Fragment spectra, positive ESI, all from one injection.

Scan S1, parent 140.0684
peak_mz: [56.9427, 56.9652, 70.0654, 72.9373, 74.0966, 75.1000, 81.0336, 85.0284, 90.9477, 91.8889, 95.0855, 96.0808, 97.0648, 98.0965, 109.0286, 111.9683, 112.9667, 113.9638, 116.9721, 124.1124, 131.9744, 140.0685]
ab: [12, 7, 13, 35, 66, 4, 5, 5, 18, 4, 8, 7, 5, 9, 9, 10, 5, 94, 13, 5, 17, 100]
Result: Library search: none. No formula scored well. Small ions: 70.0654 C4H8N+. Retention time: 275 s.

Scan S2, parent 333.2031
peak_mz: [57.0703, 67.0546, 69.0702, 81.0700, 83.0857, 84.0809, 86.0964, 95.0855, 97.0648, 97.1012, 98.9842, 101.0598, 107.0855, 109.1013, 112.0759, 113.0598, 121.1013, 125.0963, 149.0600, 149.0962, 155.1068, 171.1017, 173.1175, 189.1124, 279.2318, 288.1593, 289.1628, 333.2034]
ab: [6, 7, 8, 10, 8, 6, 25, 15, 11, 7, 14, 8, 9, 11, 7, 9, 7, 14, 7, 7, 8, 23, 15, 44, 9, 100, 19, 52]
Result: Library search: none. No formula scored well. Small ions: 173.1175 C9H17O3+, 171.1017 C9H15O3+, 125.0963 C8H13O+, 109.1013 C8H13+, 97.0648 C6H9O+, 95.0855 C7H11+, 86.0964 C5H12N+, 81.0700 C6H9+. Possible markers: 86.0964 (leucine or isoleucine immonium). Retention time: 275 s.

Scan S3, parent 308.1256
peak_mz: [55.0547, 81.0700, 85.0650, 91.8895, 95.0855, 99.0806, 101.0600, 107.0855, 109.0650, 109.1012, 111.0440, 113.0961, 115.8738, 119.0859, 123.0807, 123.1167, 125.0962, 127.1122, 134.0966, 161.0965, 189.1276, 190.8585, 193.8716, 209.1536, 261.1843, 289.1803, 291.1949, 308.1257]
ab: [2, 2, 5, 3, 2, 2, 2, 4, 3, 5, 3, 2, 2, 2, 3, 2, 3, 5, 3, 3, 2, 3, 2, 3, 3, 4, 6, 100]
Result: The ion is C17H19NNaO3+. This ion alone may not settle the call. (p = 0.98). Retention time: 277 s.

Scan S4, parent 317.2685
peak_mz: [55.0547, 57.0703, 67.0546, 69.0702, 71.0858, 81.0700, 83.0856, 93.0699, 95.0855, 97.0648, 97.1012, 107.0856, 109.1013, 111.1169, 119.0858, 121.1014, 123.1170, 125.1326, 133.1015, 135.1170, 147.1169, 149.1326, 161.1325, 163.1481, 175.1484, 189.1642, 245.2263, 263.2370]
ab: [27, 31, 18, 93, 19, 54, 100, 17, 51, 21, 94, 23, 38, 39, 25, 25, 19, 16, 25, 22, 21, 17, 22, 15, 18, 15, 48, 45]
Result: Peaks explained: 97.1012 C7H13+, 83.0856 C6H11+. Likely 9,10-Dihydroxystearic acid, CCCCCCCCC(O)C(O)CCCCCCCC(=O)O or a close isomer (C18H36O4, [M+H]+). Likely class: Fatty Acyls. (p = 0.84). Retention time: 277 s.

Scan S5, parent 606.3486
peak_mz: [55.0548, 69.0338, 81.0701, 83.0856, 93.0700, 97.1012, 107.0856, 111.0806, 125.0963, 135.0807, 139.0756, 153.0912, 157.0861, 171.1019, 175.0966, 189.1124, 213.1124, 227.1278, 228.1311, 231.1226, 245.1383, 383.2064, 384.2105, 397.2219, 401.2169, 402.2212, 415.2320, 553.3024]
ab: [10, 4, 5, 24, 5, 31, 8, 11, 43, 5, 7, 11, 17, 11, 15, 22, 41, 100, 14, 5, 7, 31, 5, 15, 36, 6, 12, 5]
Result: Tentative composition C29H52NO12+. Retention time: 278 s.

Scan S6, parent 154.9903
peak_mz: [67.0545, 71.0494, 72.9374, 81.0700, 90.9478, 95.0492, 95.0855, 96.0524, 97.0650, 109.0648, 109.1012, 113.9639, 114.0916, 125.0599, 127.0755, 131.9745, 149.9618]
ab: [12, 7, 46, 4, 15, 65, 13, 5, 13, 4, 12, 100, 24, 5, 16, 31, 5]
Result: Probably not a sample metabolite as such: iron adduct ion, FeC4H7N2O+. (p = 0.96). Retention time: 278 s.

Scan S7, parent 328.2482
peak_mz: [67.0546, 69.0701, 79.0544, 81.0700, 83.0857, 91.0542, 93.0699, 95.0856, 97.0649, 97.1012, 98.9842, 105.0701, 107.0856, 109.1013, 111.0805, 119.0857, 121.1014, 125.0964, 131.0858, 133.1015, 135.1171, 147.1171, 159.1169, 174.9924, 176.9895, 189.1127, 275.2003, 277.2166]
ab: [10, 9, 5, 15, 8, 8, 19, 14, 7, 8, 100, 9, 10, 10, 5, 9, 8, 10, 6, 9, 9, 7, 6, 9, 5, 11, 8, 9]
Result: Ion C18H34NO4+, likely [M+NH4]+ of C18H30O4; structure open. Some main peaks are unassigned, so the spectrum may be mixed. Retention time: 280 s.

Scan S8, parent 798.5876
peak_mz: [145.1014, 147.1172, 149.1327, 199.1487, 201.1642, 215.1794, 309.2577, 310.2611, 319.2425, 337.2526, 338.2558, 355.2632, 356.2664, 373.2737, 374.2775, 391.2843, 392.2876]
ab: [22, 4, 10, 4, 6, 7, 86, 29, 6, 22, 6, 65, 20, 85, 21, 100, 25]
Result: Likely 12-Ketolithocholic acid, CC(CCC(=O)O)C1CCC2C3CCC4CC(O)CCC4(C)C3CC(=O)C12C or a close isomer (C24H38O4, [2M+NH4]+). This ion alone may not settle the call. (p = 0.75). Retention time: 281 s.

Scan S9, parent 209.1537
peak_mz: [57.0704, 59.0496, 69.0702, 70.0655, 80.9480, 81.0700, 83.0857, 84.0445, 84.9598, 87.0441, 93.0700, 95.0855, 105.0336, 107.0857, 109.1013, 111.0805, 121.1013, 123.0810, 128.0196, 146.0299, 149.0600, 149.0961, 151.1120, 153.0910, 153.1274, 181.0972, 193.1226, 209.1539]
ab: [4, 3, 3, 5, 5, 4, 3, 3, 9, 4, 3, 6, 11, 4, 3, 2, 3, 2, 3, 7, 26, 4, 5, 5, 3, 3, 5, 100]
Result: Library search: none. No formula scored well. Losses from the precursor: C4H8 to 153.0910. Small ions: 151.1120 C10H15O+, 149.0961 C10H13O+, 109.1013 C8H13+, 107.0857 C8H11+, 95.0855 C7H11+, 87.0441 C4H7O2+, 81.0700 C6H9+, 57.0704 C4H9+. Retention time: 283 s.

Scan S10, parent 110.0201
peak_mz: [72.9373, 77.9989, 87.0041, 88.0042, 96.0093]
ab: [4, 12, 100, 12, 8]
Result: Probably not a sample metabolite as such: magnesium adduct ion, MgC2H4N3O+. This scan alone may not settle the call. (p = 0.89). Retention time: 283 s.

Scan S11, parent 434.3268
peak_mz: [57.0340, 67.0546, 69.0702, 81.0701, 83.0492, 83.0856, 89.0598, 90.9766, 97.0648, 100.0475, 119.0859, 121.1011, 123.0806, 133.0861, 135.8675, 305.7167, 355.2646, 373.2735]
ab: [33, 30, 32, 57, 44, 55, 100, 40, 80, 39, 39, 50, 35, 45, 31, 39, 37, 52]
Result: Tentative composition C26H44NO4+. (p = 0.87). Retention time: 284 s.

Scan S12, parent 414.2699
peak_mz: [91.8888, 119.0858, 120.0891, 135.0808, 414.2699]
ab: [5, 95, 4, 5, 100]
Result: Tentative composition C24H38NaO4+. The selected precursor is its M+1 isotope peak. (p = 0.77). Retention time: 285 s.

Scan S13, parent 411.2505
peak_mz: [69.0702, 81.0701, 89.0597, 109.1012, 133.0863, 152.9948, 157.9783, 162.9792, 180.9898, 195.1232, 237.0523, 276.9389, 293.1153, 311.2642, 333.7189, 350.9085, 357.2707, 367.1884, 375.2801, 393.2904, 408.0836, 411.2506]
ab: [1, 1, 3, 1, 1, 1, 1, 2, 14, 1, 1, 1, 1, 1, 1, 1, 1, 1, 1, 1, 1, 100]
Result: [M+Na]+ of C24H36O4; best candidate, uncertain: 3,12-Diketocholanic acid, CC(CCC(=O)O)C1CCC2C3CCC4CC(=O)CCC4(C)C3CC(=O)C12C. This ion alone may not settle the call. (p = 0.56). Retention time: 286 s.

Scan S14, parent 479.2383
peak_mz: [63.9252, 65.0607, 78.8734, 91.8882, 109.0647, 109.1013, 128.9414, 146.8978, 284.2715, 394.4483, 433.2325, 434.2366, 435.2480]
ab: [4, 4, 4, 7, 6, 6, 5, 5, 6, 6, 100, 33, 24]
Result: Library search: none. No formula scored well. Losses from the precursor: CO2 to 435.2480, CH2O2 to 433.2325. Small ions: 109.1013 C8H13+, 109.0647 C7H9O+. Retention time: 286 s.

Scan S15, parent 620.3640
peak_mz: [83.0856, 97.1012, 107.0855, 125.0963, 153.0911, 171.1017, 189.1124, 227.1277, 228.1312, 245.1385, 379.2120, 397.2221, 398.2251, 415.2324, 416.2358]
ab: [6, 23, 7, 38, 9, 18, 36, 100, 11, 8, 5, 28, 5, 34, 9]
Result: Tentative composition C30H54NO12+. Retention time: 287 s.
